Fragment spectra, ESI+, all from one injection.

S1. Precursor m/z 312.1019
70.065[43] = C4H8N+,
72.081[22] = C4H10N+,
84.081[70] = C5H10N+,
86.097[28] = C5H12N+,
110.071[27] = C5H8N3+,
116.071[55] = C5H10NO2+,
123.044[43] = C7H7O2+,
130.086[31] = C6H12NO2+,
151.050[36] = C7H7N2O2+,
169.133[26],
177.066[21] = C9H9N2O2+,
241.154[21],
266.114[100] = C12H16N3O4+ (loss of CH2S),
312.105[38]
ID: Tentative composition C13H18N3O4S+. It comes off at 1.3 min.

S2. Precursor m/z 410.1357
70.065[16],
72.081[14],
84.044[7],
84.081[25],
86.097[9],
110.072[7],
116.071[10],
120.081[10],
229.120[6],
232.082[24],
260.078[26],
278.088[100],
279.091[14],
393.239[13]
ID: Low-mass fragments fit 120.081 C8H10N+, 116.071 C5H10NO2+, 86.097 C5H12N+, 84.081 C5H10N+, 84.044 C4H6NO+, 72.081 C4H10N+, 70.065 C4H8N+. Ranked ion formulas (unconfirmed): C21H20N3O6+ (score 0.13, explains 92%). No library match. It comes off at 1.4 min.

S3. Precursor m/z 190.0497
84.081[7],
121.966[3],
129.070[4],
139.982[4],
143.086[7],
162.055[100] = C9H8NO2+ (loss of CO),
163.059[11],
167.977[8],
190.050[86] = precursor
ID: [M+H]+ of C10H7NO3; best candidate, uncertain: Kynurenic acid, O=C(O)c1cc(=O)c2ccccc2[nH]1. Class: Quinolines and derivatives. It comes off at 1.4 min.
Chance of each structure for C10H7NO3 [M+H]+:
Kynurenic acid, O=C(O)c1cc(=O)c2ccccc2[nH]1, p=0.60
something else, p=0.40

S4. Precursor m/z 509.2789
70.066[17] = C4H8N+,
72.081[12] = C4H10N+,
84.081[22] = C5H10N+,
112.112[70] = C7H14N+,
116.071[12] = C5H10NO2+,
120.081[12] = C8H10N+,
129.139[100] = C7H17N2+,
177.055[11] = C10H9O3+,
236.092[20] = C12H14NO4+,
266.108[10] = C21H14+•,
307.059[15] = C18H11O5+,
364.117[43] = C21H18NO5+,
435.192[18] = C25H27N2O5+ (loss of C3H10N2),
509.276[99] = precursor
ID: C28H37N4O5+; most likely C28H36N4O5 as [M+H]+. No structure assigned. A better scan would help confirm this. It comes off at 1.4 min.

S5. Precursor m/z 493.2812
84.081[15] = C5H10N+,
98.097[13] = C6H12N+,
112.112[31] = C7H14N+,
129.139[23] = C7H17N2+,
155.118[21] = C8H15N2O+,
198.160[13] = C10H20N3O+,
212.176[12] = C11H22N3O+,
229.202[7] = C11H25N4O+,
240.171[9] = C12H22N3O2+,
251.070[11] = C16H11O3+,
265.085[12] = C17H13O3+,
464.255[12] = C27H34N3O4+ (loss of CH3N),
476.255[9] = C28H34N3O4+ (loss of NH3),
493.281[100] = precursor
ID: Tentatively O=C1C2c3cc(ccc3OC2c2ccc(O)cc2)C2CC(O)=NCCCN1CCCCNCCCN2 or a related isomer (C28H36N4O4, [M+H]+). Class: 2-arylbenzofuran flavonoids. It comes off at 1.4 min.
Chance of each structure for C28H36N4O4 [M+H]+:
O=C1C2c3cc(ccc3OC2c2ccc(O)cc2)C2CC(O)=NCCCN1CCCCNCCCN2, p=0.36
O=C1CC2NCCCNCCCCN(CCCN1)C(=O)C1c3c(cccc32)OC1c1ccc(O)cc1, p=0.12
O=C1CC2NCCCNCCCCN(CCCN1)C(=O)C=Cc1ccc(O)c(c1)Oc1ccc2cc1, p=0.09
O=C1CC2NCCCCNCCCN(CCCN1)C(=O)C1c3cc2ccc3OC1c1ccc(O)cc1, p=0.06
something else, p=0.37

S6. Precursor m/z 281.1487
70.065[2] = C4H8N+,
72.081[2] = C4H10N+,
84.081[3] = C5H10N+,
86.096[3] = C5H12N+,
88.076[3] = C4H10NO+,
120.081[2] = C8H10N+,
147.092[35] = C9H11N2+,
148.095[3],
162.038[2],
189.033[4],
222.077[2] = C11H12NO4+ (loss of C3H9N),
246.076[2],
262.070[2],
281.149[100] = precursor
ID: Tentative composition C14H21N2O4+. A better scan would help confirm this. It comes off at 1.4 min.

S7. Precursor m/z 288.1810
70.065[45] = C4H8N+,
72.081[28] = C4H10N+,
84.081[94] = C5H10N+,
85.065[40] = C5H9O+,
86.097[80] = C5H12N+,
116.071[31] = C5H10NO2+,
130.086[40] = C6H12NO2+,
140.034[31] = C6H6NO3+,
144.102[100] = C7H14NO2+,
144.138[39] = C8H18NO+,
147.044[34] = C9H7O2+,
152.071[54] = C8H10NO2+,
167.034[41],
256.166[26]
ID: C14H26NO5+; most likely C14H25NO5 as [M+H]+. No structure assigned. Class: Carboxylic acids and derivatives. It comes off at 1.4 min.

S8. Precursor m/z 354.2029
70.065[19] = C4H8N+,
72.081[12] = C4H10N+,
84.081[31] = C5H10N+,
86.097[11] = C5H12N+,
110.071[48] = C5H8N3+,
116.070[15] = C5H10NO2+,
120.081[14] = C8H10N+,
130.086[12] = C6H12NO2+,
136.076[10] = C8H10NO+,
156.077[26] = C6H10N3O2+,
180.101[14] = C10H14NO2+,
208.097[30] = C11H14NO3+,
308.196[35] = C16H26N3O3+ (loss of CH2O2),
354.203[100] = precursor
ID: C17H28N3O5+; most likely C17H27N3O5 as [M+H]+. No structure assigned. It comes off at 1.4 min.

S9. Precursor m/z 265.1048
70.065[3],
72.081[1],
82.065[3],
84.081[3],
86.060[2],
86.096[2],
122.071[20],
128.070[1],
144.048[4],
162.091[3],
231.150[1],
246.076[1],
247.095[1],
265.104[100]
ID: Low-mass fragments fit 86.096 C5H12N+, 86.060 C4H8NO+, 84.081 C5H10N+, 82.065 C5H8N+, 72.081 C4H10N+, 70.065 C4H8N+. No confident formula. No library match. It comes off at 1.4 min.

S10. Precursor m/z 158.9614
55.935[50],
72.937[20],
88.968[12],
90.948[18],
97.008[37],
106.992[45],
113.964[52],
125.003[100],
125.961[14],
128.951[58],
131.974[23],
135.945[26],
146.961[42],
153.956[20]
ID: Reads as inorganic or metal-containing ion. It comes off at 1.4 min.

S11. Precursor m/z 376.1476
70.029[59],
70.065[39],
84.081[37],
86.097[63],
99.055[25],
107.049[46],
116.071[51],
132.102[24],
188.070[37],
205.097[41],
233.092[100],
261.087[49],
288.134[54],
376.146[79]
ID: Low-mass fragments fit 116.071 C5H10NO2+, 99.055 C4H7N2O+, 86.097 C5H12N+, 84.081 C5H10N+, 70.065 C4H8N+, 70.029 C3H4NO+. Ranked ion formulas (unconfirmed): C18H22N3O6+ (score 0.12, explains 100%). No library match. It comes off at 1.4 min.

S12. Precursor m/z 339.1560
70.065[48] = C4H8N+,
72.081[29] = C4H10N+,
84.081[100] = C5H10N+,
86.097[29] = C5H12N+,
116.071[27] = C5H10NO2+,
120.081[30] = C8H10N+,
129.102[19] = C6H13N2O+,
130.086[35] = C6H12NO2+,
136.076[35] = C8H10NO+,
148.112[48] = C10H14N+,
152.071[57] = C8H10NO2+,
164.071[50] = C9H10NO2+,
250.082[29],
321.145[23] = C16H21N2O5+ (loss of H2O)
ID: Tentative composition C16H23N2O6+. It comes off at 1.4 min.

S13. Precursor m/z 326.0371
70.065[15] = C4H8N+,
84.081[14],
86.097[9],
189.033[17] = C6H9N2O3S+,
232.029[13] = C9H6N5OS+ (loss of C2H6O2S),
233.037[49],
246.044[19] = C10H8N5OS+ (loss of CH4O2S),
260.023[19] = C10H6N5O2S+ (loss of CH6OS),
261.031[50] = C10H7N5O2S+•,
279.023[9] = C10H9N5OS2+•,
295.019[11] = C10H9N5O2S2+•,
308.026[65] = C11H10N5O2S2+ (loss of H2O),
309.030[12],
326.037[100] = precursor
ID: Likely Urothion, CSc1c(C(O)CO)sc2nc3nc(N)[nH]c(=O)c3nc12 (C11H11N5O3S2, [M+H]+). Class: Pteridines and derivatives. It comes off at 1.4 min.
Chance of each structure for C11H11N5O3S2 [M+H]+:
Urothion, CSc1c(C(O)CO)sc2nc3nc(N)[nH]c(=O)c3nc12, p=0.76
something else, p=0.24

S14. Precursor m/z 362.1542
70.066[47] = C4H8N+,
84.081[66] = C5H10N+,
86.097[100] = C5H12N+,
88.039[26] = C3H6NO2+,
110.071[30] = C5H8N3+,
116.070[33] = C5H10NO2+,
132.102[27] = C6H14NO2+,
156.077[23] = C6H10N3O2+,
200.128[25] = C10H18NO3+,
201.051[38] = C7H9N2O5+,
215.139[58] = C10H19N2O3+,
219.134[29] = C9H19N2O4+,
230.043[30] = C9H10O7+•,
257.113[73] = C11H17N2O5+
ID: Tentative composition C14H24N3O8+. A better scan would help confirm this. It comes off at 1.4 min.

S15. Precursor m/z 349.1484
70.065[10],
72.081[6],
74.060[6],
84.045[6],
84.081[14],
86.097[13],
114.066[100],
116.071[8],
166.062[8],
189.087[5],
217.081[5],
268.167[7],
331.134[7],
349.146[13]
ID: Low-mass fragments fit 116.071 C5H10NO2+, 86.097 C5H12N+, 84.081 C5H10N+, 84.045 C4H6NO+, 74.060 C3H8NO+, 72.081 C4H10N+, 70.065 C4H8N+. No confident formula. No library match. It comes off at 1.4 min.

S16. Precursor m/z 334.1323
60.081[18] = C3H10N+,
70.065[34] = C4H8N+,
72.081[12] = C4H10N+,
84.045[11] = C4H6NO+,
84.081[40] = C5H10N+,
85.029[100] = C4H5O2+,
86.096[28] = C5H12N+,
109.076[17],
116.071[16] = C5H10NO2+,
122.060[19] = C7H8NO+,
130.086[15] = C6H12NO2+,
173.027[22] = C7H9O3S+,
291.145[40],
334.131[67] = precursor
ID: Tentative composition C14H24NO6S+. It comes off at 1.4 min.

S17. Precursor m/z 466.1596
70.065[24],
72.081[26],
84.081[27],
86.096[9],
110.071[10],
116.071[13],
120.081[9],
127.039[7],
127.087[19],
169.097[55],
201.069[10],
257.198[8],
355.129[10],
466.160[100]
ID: Low-mass fragments fit 120.081 C8H10N+, 116.071 C5H10NO2+, 86.096 C5H12N+, 84.081 C5H10N+, 72.081 C4H10N+, 70.065 C4H8N+. Ranked ion formulas (unconfirmed): C24H24N3O7+ (score 0.32, explains 96%). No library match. It comes off at 1.4 min.

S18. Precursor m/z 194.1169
56.965[3],
58.066[17] = C3H8N+,
70.065[3] = C4H8N+,
84.081[3] = C5H10N+,
95.049[3] = C6H7O+ (loss of C5H9NO),
107.049[2] = C7H7O+ (loss of C4H9NO),
135.044[53] = C8H7O2+ (loss of C3H9N),
136.047[6],
145.028[4],
149.060[3] = C9H9O2+ (loss of C2H7N),
153.055[6],
170.973[3],
177.054[11],
194.117[100] = precursor
ID: C11H16NO2+; most likely C11H15NO2 as [M+H]+. No structure assigned. It comes off at 1.4 min.

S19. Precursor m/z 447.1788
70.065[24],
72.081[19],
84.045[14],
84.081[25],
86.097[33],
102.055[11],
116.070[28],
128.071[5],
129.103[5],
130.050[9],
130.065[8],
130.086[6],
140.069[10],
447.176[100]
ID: Low-mass fragments fit 130.065 C9H8N+, 130.050 C5H8NO3+, 116.070 C5H10NO2+, 102.055 C4H8NO2+, 86.097 C5H12N+, 84.081 C5H10N+, 84.045 C4H6NO+, 72.081 C4H10N+, 70.065 C4H8N+. No confident formula. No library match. It comes off at 1.4 min.

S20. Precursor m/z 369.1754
70.065[50] = C4H8N+,
72.081[18] = C4H10N+,
84.081[46] = C5H10N+,
85.029[15] = C4H5O2+,
86.097[21] = C5H12N+,
110.071[31] = C5H8N3+,
116.071[100] = C5H10NO2+,
127.087[14] = C6H11N2O+,
156.077[16] = C6H10N3O2+,
162.055[87] = C9H8NO2+,
173.092[34] = C7H13N2O3+,
190.049[32] = C10H8NO3+,
197.092[44] = C9H13N2O3+,
208.060[44] = C10H10NO4+
ID: Tentative composition C16H25N4O6+. It comes off at 1.4 min.

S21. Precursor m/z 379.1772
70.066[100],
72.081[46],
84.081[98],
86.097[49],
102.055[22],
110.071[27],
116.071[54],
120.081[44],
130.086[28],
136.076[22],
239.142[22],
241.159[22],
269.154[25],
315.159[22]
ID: Precursor loses CH2O2 + H2O to 315.159. Low-mass fragments fit 120.081 C8H10N+, 116.071 C5H10NO2+, 102.055 C4H8NO2+, 86.097 C5H12N+, 84.081 C5H10N+, 72.081 C4H10N+, 70.066 C4H8N+. Ranked ion formulas (unconfirmed): C21H23N4O3+ (score 0.09, explains 100%). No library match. It comes off at 1.4 min.

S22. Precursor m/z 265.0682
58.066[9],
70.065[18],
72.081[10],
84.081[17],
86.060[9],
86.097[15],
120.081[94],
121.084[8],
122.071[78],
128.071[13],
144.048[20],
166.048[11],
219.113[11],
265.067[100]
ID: Low-mass fragments fit 86.097 C5H12N+, 86.060 C4H8NO+, 84.081 C5H10N+, 72.081 C4H10N+, 70.065 C4H8N+, 58.066 C3H8N+. No confident formula. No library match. It comes off at 1.4 min.

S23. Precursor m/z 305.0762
116.049[12] = C8H6N+,
144.044[30] = C9H6NO+,
172.039[100] = C10H6NO2+,
173.043[12],
187.086[10] = C11H11N2O+,
189.066[10] = C10H9N2O2+,
190.050[52] = C10H8NO3+,
191.053[7],
199.050[13] = C11H7N2O2+,
201.066[4] = C11H9N2O2+,
215.082[20] = C12H11N2O2+ (loss of C2H2O4),
241.061[5] = C13H9N2O3+ (loss of CH2O2 + H2O),
287.066[7] = C14H11N2O5+ (loss of H2O),
305.076[88] = precursor
ID: Tentatively 2-(2-oxo-1,2-dihydroquinoline-4-carboxamido)succinic acid, O=C(O)CC(NC(=O)c1cc(O)nc2ccccc12)C(=O)O or a related isomer (C14H12N2O6, [M+H]+). Class: Carboxylic acids and derivatives. It comes off at 1.4 min.
Chance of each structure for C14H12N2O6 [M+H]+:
2-(2-oxo-1,2-dihydroquinoline-4-carboxamido)succinic acid, O=C(O)CC(NC(=O)c1cc(O)nc2ccccc12)C(=O)O, p=0.30
something else, p=0.70

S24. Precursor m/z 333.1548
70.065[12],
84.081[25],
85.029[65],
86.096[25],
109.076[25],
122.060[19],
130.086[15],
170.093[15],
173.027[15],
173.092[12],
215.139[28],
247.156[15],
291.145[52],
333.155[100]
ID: Precursor loses C2H2O to 291.145, C3H2O3 to 247.156. Low-mass fragments fit 109.076 C6H9N2+, 86.096 C5H12N+, 85.029 C4H5O2+, 84.081 C5H10N+, 70.065 C4H8N+. Ranked ion formulas (unconfirmed): C16H21N4O4+ (score 0.20, explains 93%). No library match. It comes off at 1.5 min.

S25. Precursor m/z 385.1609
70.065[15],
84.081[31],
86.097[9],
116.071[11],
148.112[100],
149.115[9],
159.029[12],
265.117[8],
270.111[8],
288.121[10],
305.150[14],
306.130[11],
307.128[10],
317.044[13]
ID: Ranked ion formulas (unconfirmed): C17H25N2O8+ (score 0.60, explains 87%). If right, neutral C17H24N2O8, [M+H]+. Under C17H25N2O8+: fragments: 307.128 C15H19N2O5+, 305.150 C16H21N2O4+, 288.121 C16H18NO4+, 270.111 C16H16NO3+, 265.117 C13H17N2O4+, 159.029 C6H7O5+, 148.112 C10H14N+, 116.071 C5H10NO2+, 86.097 C5H12N+, 84.081 C5H10N+, 70.065 C4H8N+. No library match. It comes off at 1.5 min.

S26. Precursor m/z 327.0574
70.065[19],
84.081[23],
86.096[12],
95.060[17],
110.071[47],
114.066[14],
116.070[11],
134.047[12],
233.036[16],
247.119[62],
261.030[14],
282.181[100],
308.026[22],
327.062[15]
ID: The ion is C14H12N2NaO6+. This ion alone may not settle the call. It comes off at 1.5 min.

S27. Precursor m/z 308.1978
70.065[29] = C4H8N+,
72.081[17] = C4H10N+,
84.081[79] = C5H10N+,
86.097[34] = C5H12N+,
130.086[27] = C6H12NO2+,
136.112[20] = C9H14N+,
144.045[19] = C9H6NO+,
172.039[42],
173.043[28],
174.044[40],
190.050[21],
192.055[24],
201.091[20] = C13H13O2+,
308.197[100] = precursor
ID: Tentative composition C16H26N3O3+. A better scan would help confirm this. It comes off at 1.5 min.

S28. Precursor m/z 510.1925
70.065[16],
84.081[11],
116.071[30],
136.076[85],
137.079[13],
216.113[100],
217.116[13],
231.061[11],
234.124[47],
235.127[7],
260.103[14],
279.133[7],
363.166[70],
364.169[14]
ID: Low-mass fragments fit 116.071 C5H10NO2+, 84.081 C5H10N+, 70.065 C4H8N+. No confident formula. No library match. It comes off at 1.5 min.

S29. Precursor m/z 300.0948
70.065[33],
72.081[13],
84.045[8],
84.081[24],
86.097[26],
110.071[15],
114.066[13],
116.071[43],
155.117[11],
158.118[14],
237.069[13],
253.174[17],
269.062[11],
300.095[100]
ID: Low-mass fragments fit 116.071 C5H10NO2+, 86.097 C5H12N+, 84.081 C5H10N+, 84.045 C4H6NO+, 72.081 C4H10N+, 70.065 C4H8N+. No confident formula. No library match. It comes off at 1.5 min.

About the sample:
Organism or sample type: Mus musculus
MS platform: Q Exactive
Preparation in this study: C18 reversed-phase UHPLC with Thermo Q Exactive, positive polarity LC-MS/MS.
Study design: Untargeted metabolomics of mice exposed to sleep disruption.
Run details: treatment: sleep disruption (group not specified); method: C18 reversed-phase UHPLC, positive mode, Q Exactive; strain: C57BL/6N
Project: ONR MouseStudy
Repository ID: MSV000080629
